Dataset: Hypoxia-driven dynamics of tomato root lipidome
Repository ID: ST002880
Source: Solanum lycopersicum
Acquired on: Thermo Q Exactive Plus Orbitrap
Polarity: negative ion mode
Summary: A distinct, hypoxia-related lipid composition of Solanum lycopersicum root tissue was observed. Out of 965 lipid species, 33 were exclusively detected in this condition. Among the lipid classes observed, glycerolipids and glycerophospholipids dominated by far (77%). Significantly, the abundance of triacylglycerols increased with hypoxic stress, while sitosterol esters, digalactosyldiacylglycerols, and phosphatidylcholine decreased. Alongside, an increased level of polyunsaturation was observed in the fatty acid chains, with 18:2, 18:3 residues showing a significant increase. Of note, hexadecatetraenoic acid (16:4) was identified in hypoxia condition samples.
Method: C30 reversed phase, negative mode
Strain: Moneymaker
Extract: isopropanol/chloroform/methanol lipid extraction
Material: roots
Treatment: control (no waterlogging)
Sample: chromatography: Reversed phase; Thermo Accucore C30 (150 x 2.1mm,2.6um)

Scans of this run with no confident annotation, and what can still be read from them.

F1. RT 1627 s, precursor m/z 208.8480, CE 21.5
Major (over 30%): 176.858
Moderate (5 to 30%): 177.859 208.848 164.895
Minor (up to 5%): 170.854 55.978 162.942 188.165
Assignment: Reads as inorganic or metal-containing ion. Confidence 0.80.

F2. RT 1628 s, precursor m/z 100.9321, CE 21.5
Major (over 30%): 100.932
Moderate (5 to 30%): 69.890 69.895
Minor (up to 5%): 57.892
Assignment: Reads as inorganic or metal-containing ion. This scan alone may not settle the call. Confidence 0.78.

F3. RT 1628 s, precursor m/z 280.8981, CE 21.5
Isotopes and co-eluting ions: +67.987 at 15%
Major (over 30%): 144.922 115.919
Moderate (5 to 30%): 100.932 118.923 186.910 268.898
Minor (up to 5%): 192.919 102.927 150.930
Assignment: Reads as inorganic or metal-containing ion. Confidence 0.80.

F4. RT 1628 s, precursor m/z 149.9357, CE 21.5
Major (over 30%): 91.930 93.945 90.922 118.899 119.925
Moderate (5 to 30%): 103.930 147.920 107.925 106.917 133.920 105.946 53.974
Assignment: Reads as inorganic or metal-containing ion. Confidence 0.80.

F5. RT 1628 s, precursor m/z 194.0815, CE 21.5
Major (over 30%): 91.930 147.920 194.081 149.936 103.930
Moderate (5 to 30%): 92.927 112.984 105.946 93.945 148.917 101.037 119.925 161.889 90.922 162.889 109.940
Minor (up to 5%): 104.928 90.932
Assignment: Reads as inorganic or metal-containing ion. Confidence 0.80. The spectrum may be mixed.

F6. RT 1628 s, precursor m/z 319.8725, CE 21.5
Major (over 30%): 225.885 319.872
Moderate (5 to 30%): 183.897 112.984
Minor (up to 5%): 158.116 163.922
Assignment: Reads as inorganic or metal-containing ion. Confidence 0.80.

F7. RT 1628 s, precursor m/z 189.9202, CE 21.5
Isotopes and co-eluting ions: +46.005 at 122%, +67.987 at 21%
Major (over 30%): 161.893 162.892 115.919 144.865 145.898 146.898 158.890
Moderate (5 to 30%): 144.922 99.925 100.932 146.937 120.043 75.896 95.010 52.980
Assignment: Reads as inorganic or metal-containing ion. Confidence 0.80.

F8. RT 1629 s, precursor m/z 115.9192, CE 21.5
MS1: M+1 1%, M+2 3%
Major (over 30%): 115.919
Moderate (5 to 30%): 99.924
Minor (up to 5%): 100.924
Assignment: Reads as inorganic or metal-containing ion. This scan alone may not settle the call. Confidence 0.78.

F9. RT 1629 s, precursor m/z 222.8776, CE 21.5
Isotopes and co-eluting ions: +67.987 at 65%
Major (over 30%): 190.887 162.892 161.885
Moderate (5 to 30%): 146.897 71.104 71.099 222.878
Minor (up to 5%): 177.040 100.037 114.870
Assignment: Reads as inorganic or metal-containing ion. Confidence 0.80.

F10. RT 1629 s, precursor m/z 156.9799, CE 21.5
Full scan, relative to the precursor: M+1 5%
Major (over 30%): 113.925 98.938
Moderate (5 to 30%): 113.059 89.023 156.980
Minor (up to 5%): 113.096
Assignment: Reads as inorganic or metal-containing ion. Confidence 0.80.

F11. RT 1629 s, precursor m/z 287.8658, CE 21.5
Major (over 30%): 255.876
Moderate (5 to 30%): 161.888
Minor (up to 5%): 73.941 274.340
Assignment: Reads as inorganic or metal-containing ion. Confidence 0.65.

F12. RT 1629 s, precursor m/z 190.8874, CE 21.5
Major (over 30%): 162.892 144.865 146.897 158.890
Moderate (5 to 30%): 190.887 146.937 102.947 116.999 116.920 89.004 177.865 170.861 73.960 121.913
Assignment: Reads as inorganic or metal-containing ion. Confidence 0.80. The spectrum may be mixed.

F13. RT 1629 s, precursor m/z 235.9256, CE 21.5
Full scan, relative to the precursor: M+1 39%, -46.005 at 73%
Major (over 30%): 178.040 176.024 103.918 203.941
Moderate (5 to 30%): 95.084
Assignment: Reads as inorganic or metal-containing ion. This scan alone may not settle the call. Confidence 0.78.

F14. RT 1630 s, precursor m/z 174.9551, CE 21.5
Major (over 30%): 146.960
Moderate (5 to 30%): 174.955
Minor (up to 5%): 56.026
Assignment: Reads as inorganic or metal-containing ion. This scan alone may not settle the call. Confidence 0.78.

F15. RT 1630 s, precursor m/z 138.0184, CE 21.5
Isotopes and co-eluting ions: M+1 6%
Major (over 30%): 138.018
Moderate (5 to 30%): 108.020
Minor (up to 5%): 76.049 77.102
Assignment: Reads as inorganic or metal-containing ion. This scan alone may not settle the call. Confidence 0.78.

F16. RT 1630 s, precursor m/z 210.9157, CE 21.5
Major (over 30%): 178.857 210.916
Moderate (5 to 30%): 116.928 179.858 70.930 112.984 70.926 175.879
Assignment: Reads as inorganic or metal-containing ion. Confidence 0.80. The spectrum may be mixed.

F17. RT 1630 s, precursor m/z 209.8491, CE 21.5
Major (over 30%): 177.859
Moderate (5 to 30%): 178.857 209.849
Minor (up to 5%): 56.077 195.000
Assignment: Reads as inorganic or metal-containing ion. Confidence 0.65.

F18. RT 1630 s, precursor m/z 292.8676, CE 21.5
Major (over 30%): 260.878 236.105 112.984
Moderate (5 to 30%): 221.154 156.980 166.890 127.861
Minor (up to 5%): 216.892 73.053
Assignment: Reads as inorganic or metal-containing ion. Confidence 0.80. The spectrum may be mixed.

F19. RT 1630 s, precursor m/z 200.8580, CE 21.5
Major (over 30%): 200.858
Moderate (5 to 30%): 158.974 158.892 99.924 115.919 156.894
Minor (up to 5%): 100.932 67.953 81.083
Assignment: Reads as inorganic or metal-containing ion. Confidence 0.80.

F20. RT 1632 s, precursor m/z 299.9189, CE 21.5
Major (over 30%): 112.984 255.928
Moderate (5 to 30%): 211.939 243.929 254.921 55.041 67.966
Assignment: Reads as inorganic or metal-containing ion. Confidence 0.80.

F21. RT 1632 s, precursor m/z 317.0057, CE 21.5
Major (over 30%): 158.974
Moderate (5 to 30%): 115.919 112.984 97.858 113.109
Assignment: Reads as inorganic or metal-containing ion. Confidence 0.65.

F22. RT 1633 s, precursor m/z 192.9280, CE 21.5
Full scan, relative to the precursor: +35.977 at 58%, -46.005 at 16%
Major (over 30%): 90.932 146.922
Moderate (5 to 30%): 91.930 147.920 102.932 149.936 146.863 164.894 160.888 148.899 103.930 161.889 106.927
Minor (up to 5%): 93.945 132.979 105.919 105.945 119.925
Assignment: Reads as inorganic or metal-containing ion. Confidence 0.80.

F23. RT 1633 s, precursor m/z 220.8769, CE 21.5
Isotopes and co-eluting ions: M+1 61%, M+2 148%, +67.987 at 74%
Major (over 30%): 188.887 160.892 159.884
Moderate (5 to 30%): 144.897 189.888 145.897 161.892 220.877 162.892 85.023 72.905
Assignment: Reads as inorganic or metal-containing ion. Confidence 0.80.

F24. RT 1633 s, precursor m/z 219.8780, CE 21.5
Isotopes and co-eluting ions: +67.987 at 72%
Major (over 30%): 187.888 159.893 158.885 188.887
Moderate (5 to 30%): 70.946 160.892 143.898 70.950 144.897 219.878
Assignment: Reads as inorganic or metal-containing ion. Confidence 0.80.

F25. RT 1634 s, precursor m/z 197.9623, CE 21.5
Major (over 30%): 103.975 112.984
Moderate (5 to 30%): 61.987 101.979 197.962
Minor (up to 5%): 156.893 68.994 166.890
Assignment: Reads as inorganic or metal-containing ion. Confidence 0.80.
